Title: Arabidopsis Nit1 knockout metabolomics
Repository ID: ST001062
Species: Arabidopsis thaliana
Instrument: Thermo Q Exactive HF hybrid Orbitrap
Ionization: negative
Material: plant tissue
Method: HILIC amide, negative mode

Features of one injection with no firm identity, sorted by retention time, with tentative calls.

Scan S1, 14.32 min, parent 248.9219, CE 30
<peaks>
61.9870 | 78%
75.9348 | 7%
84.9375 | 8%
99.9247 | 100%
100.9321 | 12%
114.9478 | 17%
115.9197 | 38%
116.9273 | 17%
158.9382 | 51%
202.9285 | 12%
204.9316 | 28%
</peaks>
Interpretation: Reads as inorganic or metal-containing ion.

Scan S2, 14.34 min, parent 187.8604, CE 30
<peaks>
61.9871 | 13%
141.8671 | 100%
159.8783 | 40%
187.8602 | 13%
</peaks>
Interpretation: Reads as inorganic or metal-containing ion.

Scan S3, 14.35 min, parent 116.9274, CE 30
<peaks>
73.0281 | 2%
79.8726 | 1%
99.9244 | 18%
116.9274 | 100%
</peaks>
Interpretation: Reads as inorganic or metal-containing ion. A better scan would help confirm this.

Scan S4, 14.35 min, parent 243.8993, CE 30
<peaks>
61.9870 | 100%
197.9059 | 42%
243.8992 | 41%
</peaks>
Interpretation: Reads as inorganic or metal-containing ion.

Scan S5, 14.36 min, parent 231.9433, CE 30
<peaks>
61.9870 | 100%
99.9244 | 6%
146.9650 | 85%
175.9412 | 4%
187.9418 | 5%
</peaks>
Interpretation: Reads as inorganic or metal-containing ion.

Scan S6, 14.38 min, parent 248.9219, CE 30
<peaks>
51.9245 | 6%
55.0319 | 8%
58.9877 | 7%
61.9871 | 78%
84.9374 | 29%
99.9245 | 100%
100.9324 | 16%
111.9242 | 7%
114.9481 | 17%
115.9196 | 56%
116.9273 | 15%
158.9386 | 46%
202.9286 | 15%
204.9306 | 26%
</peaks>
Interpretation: Reads as inorganic or metal-containing ion.

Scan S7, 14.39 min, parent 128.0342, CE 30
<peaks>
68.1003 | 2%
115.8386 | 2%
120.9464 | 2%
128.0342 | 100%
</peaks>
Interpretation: Tentative composition C5H6NO3-. A better scan would help confirm this.

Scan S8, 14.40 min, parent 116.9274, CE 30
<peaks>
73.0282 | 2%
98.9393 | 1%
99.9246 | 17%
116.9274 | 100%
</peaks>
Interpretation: Reads as inorganic or metal-containing ion. A better scan would help confirm this.
